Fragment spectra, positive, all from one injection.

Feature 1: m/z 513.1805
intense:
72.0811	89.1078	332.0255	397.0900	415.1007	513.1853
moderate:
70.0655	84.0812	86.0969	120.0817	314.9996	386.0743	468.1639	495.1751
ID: Low-mass fragments fit 89.1078 C4H13N2+, 86.0969 C5H12N+, 84.0812 C5H10N+, 72.0811 C4H10N+, 70.0655 C4H8N+. RT = 4.4 min

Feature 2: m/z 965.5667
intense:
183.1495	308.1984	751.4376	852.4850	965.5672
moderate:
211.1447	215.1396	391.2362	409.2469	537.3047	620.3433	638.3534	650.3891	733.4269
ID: Likely formula C45H76N10O13 ([M+H]+, ion C45H77N10O13+). RT = 4.5 min.
Ranked candidates for C45H76N10O13 [M+H]+: 0.51 CCC(C)C(N)C(=O)N1CCCC1C(=O)N1CCCC1C(=O)NC(CC(C)C)C(=O)NC(C(=O)NC(CCC(N)=O)C(=O)NC(C(=O)N1CCCC1C(=O)NC(C(=O)O)C(C)C)C(C)O)C(C)O | 0.49 not listed
Peak formulas, by exact mass: 965.5672 C45H77N10O13+ precursor | 409.2469 C21H29N8O+ | 215.1396 C10H19N2O3+ | 211.1447 C11H19N2O2+ | 183.1495 C10H19N2O+

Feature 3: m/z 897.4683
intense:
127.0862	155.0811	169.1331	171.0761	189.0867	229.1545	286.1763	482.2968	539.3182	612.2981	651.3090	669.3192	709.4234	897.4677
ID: Low-mass fragments fit 171.0761 C7H11N2O3+. RT = 4.5 min

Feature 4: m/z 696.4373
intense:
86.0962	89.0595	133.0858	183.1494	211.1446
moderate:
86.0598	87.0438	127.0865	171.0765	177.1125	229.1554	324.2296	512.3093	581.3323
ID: Ion formula probably C30H66NO16+. A better scan would help confirm this. RT = 4.6 min.
Peak formulas, by exact mass: 324.2296 C19H32O4+• | 177.1125 C8H17O4+ | 133.0858 C6H13O3+ | 89.0595 C4H9O2+ | 87.0438 C4H7O2+

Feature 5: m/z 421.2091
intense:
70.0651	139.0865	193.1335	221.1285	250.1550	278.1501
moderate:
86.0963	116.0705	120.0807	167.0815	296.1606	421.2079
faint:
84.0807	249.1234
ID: Low-mass fragments fit 167.0815 C8H11N2O2+, 139.0865 C7H11N2O+, 120.0807 C8H10N+, 116.0705 C5H10NO2+, 86.0963 C5H12N+, 70.0651 C4H8N+. Possible markers: 70.0651 (proline immonium). Ranked ion formulas (unconfirmed): C20H29N4O6+, score 0.35. RT = 4.6 min

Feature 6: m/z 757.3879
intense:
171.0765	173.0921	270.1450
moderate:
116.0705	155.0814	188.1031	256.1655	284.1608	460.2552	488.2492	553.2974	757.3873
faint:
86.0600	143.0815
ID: Ion formula probably C36H53N8O10+. RT = 4.6 min.
Peak formulas, by exact mass: 757.3873 C36H53N8O10+ precursor | 553.2974 C25H41N6O8+ | 270.1450 C12H20N3O4+ | 256.1655 C12H22N3O3+ | 188.1031 C7H14N3O3+ | 173.0921 C7H13N2O3+ | 171.0765 C7H11N2O3+ | 143.0815 C6H11N2O2+ | 116.0705 C5H10NO2+ | 86.0600 C4H8NO+

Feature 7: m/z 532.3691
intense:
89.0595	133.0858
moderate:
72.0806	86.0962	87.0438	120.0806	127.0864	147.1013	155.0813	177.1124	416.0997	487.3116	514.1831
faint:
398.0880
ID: Likely formula C24H50O11 ([M+NH4]+, ion C24H54NO11+). Likely class: Organooxygen compounds. RT = 4.6 min.
Ranked candidates for C24H50O11 [M+NH4]+: 0.08 CC(CO)OCC(C)OCC(C)OCC(C)OCCOCCOCCOCCOCCOCCO (in silico) | 0.08 CCCCOCCOCCOCCOCCOCCOCCOCCOCCOCCOCCO | 0.04 CCC(C)OCCOCCOCCOCCOCCOCCOCCOCCOCCOCCO | 0.80 not listed
Peak formulas, by exact mass: 487.3116 C22H47O11+ (C2H7N lost) | 177.1124 C8H17O4+ | 147.1013 C7H15O3+ | 133.0858 C6H13O3+ | 89.0595 C4H9O2+ | 87.0438 C4H7O2+

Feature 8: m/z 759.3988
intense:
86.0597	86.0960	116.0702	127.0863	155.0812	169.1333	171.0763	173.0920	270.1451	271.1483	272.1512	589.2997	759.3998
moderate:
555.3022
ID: Low-mass fragments fit 173.0920 C7H13N2O3+, 171.0763 C7H11N2O3+, 116.0702 C5H10NO2+, 86.0960 C5H12N+, 86.0597 C4H8NO+. Possible markers: 86.0960 (leucine or isoleucine immonium). RT = 4.6 min

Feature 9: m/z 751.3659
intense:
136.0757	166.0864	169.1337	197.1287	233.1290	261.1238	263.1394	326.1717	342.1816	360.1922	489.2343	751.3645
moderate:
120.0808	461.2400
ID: [M+H]+ of C38H50N6O10; a weak lead is CC(C)C(NC(=O)C1CCCN1C(=O)C(N)Cc1ccc(O)cc1)C(=O)NC(CCC(=O)O)C(=O)N1CCCC1C(=O)NC(Cc1ccccc1)C(=O)O or something close to it. Likely class: Carboxylic acids and derivatives. RT = 4.6 min.
Ranked candidates for C38H50N6O10 [M+H]+: 0.68 CC(C)C(NC(=O)C1CCCN1C(=O)C(N)Cc1ccc(O)cc1)C(=O)NC(CCC(=O)O)C(=O)N1CCCC1C(=O)NC(Cc1ccccc1)C(=O)O | 0.32 not listed
Peak formulas, by exact mass: 751.3645 C38H51N6O10+ precursor | 489.2343 C24H33N4O7+ | 360.1922 C19H26N3O4+ | 342.1816 C19H24N3O3+ | 326.1717 C15H24N3O5+ | 263.1394 C14H19N2O3+ | 261.1238 C14H17N2O3+ | 233.1290 C13H17N2O2+ | 197.1287 C10H17N2O2+ | 169.1337 C9H17N2O+ | 166.0864 C9H12NO2+ | 136.0757 C8H10NO+ | 120.0808 C8H10N+

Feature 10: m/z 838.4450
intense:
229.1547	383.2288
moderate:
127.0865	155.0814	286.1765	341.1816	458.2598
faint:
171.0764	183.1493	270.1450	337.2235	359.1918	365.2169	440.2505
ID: Likely formula C41H59N9O10 ([M+H]+, ion C41H60N9O10+). A better scan would help confirm this. RT = 4.6 min.
Ranked candidates for C41H59N9O10 [M+H]+: 0.32 CCC(C)C(NC(=O)C1CCCN1C(=O)CNC(=O)C1CCCN1C(=O)C(Cc1ccccc1)NC(=O)C1CCCN1)C(=O)N1CCCC1C(=O)NC(CC(N)=O)C(=O)O | 0.03 CC(C)CC(NC(=O)C1CCCN1C(=O)CNC(=O)C1CCCN1C(=O)C(Cc1ccccc1)NC(=O)C1CCCN1)C(=O)N1CCCC1C(=O)NC(CC(N)=O)C(=O)O (in silico) | 0.65 not listed
Peak formulas, by exact mass: 229.1547 C11H21N2O3+ | 171.0764 C7H11N2O3+

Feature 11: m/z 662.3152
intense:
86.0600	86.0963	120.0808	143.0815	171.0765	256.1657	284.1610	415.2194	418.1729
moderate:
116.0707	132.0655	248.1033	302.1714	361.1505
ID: Likely formula C30H43N7O10 ([M+H]+, ion C30H44N7O10+). Likely class: Polypeptides. A better scan would help confirm this. RT = 4.6 min.
Peak formulas, by exact mass: 418.1729 C19H24N5O6+ | 415.2194 C18H31N4O7+ | 256.1657 C12H22N3O3+ | 248.1033 C12H14N3O3+ | 171.0765 C7H11N2O3+ | 143.0815 C6H11N2O2+ | 132.0655 C5H10NO3+ | 120.0808 C8H10N+ | 116.0707 C5H10NO2+ | 86.0963 C5H12N+ | 86.0600 C4H8NO+

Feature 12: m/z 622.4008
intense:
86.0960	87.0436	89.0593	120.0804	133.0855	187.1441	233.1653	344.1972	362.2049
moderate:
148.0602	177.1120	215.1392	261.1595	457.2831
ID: Ion formula probably C27H60NO14+. RT = 4.6 min.
Peak formulas, by exact mass: 177.1120 C8H17O4+ | 133.0855 C6H13O3+ | 89.0593 C4H9O2+ | 87.0436 C4H7O2+

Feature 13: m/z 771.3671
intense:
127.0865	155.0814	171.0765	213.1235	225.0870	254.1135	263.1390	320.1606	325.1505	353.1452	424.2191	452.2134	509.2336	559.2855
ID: Low-mass fragments fit 171.0765 C7H11N2O3+. RT = 4.6 min

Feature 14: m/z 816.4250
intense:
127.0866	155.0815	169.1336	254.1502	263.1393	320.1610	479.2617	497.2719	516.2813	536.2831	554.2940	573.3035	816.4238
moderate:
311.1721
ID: Low-mass fragments fit 169.1336 C9H17N2O+. RT = 4.6 min

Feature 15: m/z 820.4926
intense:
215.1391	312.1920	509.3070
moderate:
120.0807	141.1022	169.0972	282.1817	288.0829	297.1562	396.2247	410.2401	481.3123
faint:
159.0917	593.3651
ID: Low-mass fragments fit 169.0972 C8H13N2O2+, 141.1022 C7H13N2O+, 120.0807 C8H10N+. RT = 4.6 min

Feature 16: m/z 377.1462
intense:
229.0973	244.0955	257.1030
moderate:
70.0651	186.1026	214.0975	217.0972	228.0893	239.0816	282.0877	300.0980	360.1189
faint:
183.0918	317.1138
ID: Likely Riboflavin, Cc1cc2nc3c(=O)[nH]c(=O)nc-3n(CC(O)C(O)C(O)CO)c2cc1C (C17H20N4O6, [M+H]+). RT = 4.6 min.
Ranked candidates for C17H20N4O6 [M+H]+: 0.80 Riboflavin, Cc1cc2nc3c(=O)[nH]c(=O)nc-3n(CC(O)C(O)C(O)CO)c2cc1C | 0.20 not listed
Peak formulas, by exact mass: 360.1189 C17H18N3O6+ (NH3 lost) | 300.0980 C15H14N3O4+ (C2H7NO2 lost) | 282.0877 C15H12N3O3+ (C2H9NO3 lost) | 244.0955 C12H12N4O2+• | 239.0816 C14H11N2O2+ | 229.0973 C13H13N2O2+ | 217.0972 C12H13N2O2+ | 214.0975 C12H12N3O+ | 186.1026 C11H12N3+ | 70.0651 C4H8N+

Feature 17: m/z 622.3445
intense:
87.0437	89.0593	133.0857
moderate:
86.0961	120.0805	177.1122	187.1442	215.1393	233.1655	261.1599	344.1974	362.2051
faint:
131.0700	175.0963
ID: Low-mass fragments fit 120.0805 C8H10N+, 89.0593 C4H9O2+, 87.0437 C4H7O2+, 86.0961 C5H12N+. Possible markers: 89.0593 (polyethylene glycol unit). RT = 4.6 min

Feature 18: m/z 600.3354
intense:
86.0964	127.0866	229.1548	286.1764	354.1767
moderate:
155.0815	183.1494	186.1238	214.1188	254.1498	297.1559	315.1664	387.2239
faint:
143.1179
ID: Low-mass fragments fit 86.0964 C5H12N+. Possible markers: 86.0964 (leucine or isoleucine immonium). RT = 4.7 min

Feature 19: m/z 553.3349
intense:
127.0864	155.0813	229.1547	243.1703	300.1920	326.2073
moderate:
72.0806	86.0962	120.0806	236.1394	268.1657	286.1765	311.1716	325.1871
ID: Ion formula probably C26H45N6O7+. Another ion of the same compound would help confirm this. RT = 4.7 min.
Peak formulas, by exact mass: 326.2073 C16H28N3O4+ | 325.1871 C15H25N4O4+ | 311.1716 C14H23N4O4+ | 300.1920 C14H26N3O4+ | 286.1765 C13H24N3O4+ | 268.1657 C13H22N3O3+ | 243.1703 C12H23N2O3+ | 236.1394 C12H18N3O2+ | 229.1547 C11H21N2O3+ | 120.0806 C8H10N+ | 86.0962 C5H12N+ | 72.0806 C4H10N+

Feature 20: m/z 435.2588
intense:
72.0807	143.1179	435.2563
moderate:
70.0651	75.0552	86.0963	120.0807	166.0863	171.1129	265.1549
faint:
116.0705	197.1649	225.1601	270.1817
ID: Low-mass fragments fit 171.1129 C8H15N2O2+, 143.1179 C7H15N2O+, 120.0807 C8H10N+, 86.0963 C5H12N+, 75.0552 C2H7N2O+, 72.0807 C4H10N+, 70.0651 C4H8N+. Possible markers: 86.0963 (leucine or isoleucine immonium). RT = 4.7 min

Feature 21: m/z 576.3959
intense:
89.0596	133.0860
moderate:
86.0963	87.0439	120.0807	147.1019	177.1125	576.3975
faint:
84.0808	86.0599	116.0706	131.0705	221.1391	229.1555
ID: Likely formula C26H54O12 ([M+NH4]+, ion C26H58NO12+). RT = 4.8 min.
Peak formulas, by exact mass: 576.3975 C26H58NO12+ precursor | 177.1125 C8H17O4+ | 147.1019 C7H15O3+ | 133.0860 C6H13O3+ | 131.0705 C6H11O3+ | 89.0596 C4H9O2+ | 87.0439 C4H7O2+

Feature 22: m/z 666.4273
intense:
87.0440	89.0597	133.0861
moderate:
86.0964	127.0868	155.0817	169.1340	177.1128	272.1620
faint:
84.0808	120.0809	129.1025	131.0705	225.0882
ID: Likely formula C29H60O15 ([M+NH4]+, ion C29H64NO15+). Likely class: Organooxygen compounds. RT = 4.8 min.
Ranked candidates for C29H60O15 [M+NH4]+: 0.16 COCCOCCOCCOCCOCCOCCOCCOCCOCCOCCOCCOCCOCCOCCO | 0.06 OCCOCCOCCOCCOCCOCCOCCCOCCOCCOCCOCCOCCOCCOCCO (in silico) | 0.78 not listed
Peak formulas, by exact mass: 177.1128 C8H17O4+ | 133.0861 C6H13O3+ | 131.0705 C6H11O3+ | 89.0597 C4H9O2+ | 87.0440 C4H7O2+

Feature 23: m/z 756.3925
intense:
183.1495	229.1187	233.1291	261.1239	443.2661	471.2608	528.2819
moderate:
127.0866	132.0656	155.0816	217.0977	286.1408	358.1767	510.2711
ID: Ion formula probably C37H54N7O10+. Another ion of the same compound would help confirm this. RT = 4.8 min.
Peak formulas, by exact mass: 261.1239 C14H17N2O3+ | 233.1291 C13H17N2O2+ | 229.1187 C10H17N2O4+ | 217.0977 C12H13N2O2+ | 183.1495 C10H19N2O+ | 132.0656 C5H10NO3+

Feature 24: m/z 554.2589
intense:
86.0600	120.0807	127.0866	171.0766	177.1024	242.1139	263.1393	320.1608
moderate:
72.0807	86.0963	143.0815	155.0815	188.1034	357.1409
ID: Low-mass fragments fit 171.0766 C7H11N2O3+, 143.0815 C6H11N2O2+, 120.0807 C8H10N+, 86.0963 C5H12N+, 86.0600 C4H8NO+, 72.0807 C4H10N+. Possible markers: 120.0807 (phenylalanine immonium), 86.0963 (leucine or isoleucine immonium). RT = 4.8 min

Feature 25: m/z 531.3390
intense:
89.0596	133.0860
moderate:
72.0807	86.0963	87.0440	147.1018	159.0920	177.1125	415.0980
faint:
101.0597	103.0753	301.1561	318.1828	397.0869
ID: Likely formula C24H50O12 ([M+H]+, ion C24H51O12+). RT = 4.8 min.
Peak formulas, by exact mass: 177.1125 C8H17O4+ | 147.1018 C7H15O3+ | 133.0860 C6H13O3+ | 89.0596 C4H9O2+ | 87.0440 C4H7O2+

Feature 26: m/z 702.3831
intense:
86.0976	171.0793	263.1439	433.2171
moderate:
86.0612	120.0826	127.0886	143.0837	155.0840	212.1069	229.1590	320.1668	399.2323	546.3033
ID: Ion formula probably C34H52N7O9+. Another ion of the same compound would help confirm this. RT = 4.8 min.
Peak formulas, by exact mass: 546.3033 C26H40N7O6+ | 320.1668 C10H22N7O5+ | 263.1439 C19H19O+ | 229.1590 C16H21O+ | 212.1069 C14H14NO+ | 171.0793 C10H9N3+•

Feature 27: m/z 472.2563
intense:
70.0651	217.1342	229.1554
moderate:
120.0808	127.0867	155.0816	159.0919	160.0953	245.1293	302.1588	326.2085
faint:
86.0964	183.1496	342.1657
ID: Likely formula C24H33N5O5 ([M+H]+, ion C24H34N5O5+). RT = 4.8 min.
Peak formulas, by exact mass: 326.2085 C16H28N3O4+ | 245.1293 C14H17N2O2+ | 229.1554 C11H21N2O3+ | 217.1342 C13H17N2O+ | 183.1496 C10H19N2O+ | 159.0919 C10H11N2+ | 120.0808 C8H10N+ | 86.0964 C5H12N+ | 70.0651 C4H8N+

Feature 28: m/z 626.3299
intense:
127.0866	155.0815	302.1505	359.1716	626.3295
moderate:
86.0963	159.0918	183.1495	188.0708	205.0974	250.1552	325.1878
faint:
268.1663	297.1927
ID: Likely formula C31H43N7O7 ([M+H]+, ion C31H44N7O7+). RT = 4.8 min.
Ranked candidates for C31H43N7O7 [M+H]+: 0.10 CC(C)CC(NC(=O)C1CCCN1C(=O)CN)C(=O)NCC(=O)N1CCCC1C(=O)NC(Cc1c[nH]c2ccccc12)C(=O)O (in silico) | 0.05 CCC(C)C(NC(=O)C1CCCN1C(=O)CN)C(=O)NCC(=O)N1CCCC1C(=O)NC(Cc1c[nH]c2ccccc12)C(=O)O (in silico) | 0.85 not listed
Peak formulas, by exact mass: 626.3295 C31H44N7O7+ precursor | 359.1716 C18H23N4O4+ | 325.1878 C15H25N4O4+ | 302.1505 C16H20N3O3+ | 268.1663 C13H22N3O3+ | 250.1552 C13H20N3O2+ | 205.0974 C11H13N2O2+ | 188.0708 C11H10NO2+ | 183.1495 C10H19N2O+ | 159.0918 C10H11N2+ | 86.0963 C5H12N+

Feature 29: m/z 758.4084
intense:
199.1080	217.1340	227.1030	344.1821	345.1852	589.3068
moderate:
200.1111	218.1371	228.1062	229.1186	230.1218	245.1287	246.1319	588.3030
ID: Likely formula C37H55N7O10 ([M+H]+, ion C37H56N7O10+). Likely class: Carboxylic acids and derivatives. RT = 4.8 min.
Ranked candidates for C37H55N7O10 [M+H]+: 0.22 CC(NC(=O)C(N)C(C)C)C(=O)N1CCCC1C(=O)NC(Cc1ccccc1)C(=O)N1CCCC1C(=O)NC(CCC(=O)O)C(=O)NC(C(=O)O)C(C)C (in silico) | 0.78 not listed
Peak formulas, by exact mass: 589.3068 C24H43N7O10+• | 588.3030 C29H42N5O8+ | 345.1852 C24H25O2+ | 246.1319 C7H16N7O3+ | 245.1287 C14H17N2O2+ | 229.1186 C10H17N2O4+ | 227.1030 C10H15N2O4+ | 217.1340 C13H17N2O+ | 199.1080 C9H15N2O3+

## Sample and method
Organism: Burkholderia
Mass spectrometer: Orbitrap ID-X
Study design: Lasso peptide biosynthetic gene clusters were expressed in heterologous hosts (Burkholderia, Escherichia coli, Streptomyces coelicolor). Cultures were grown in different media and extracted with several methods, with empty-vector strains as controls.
Sample metadata: medium: 2S4G; method: Orbitrap ID-X LC-MS/MS; extract: XAD resin
Study: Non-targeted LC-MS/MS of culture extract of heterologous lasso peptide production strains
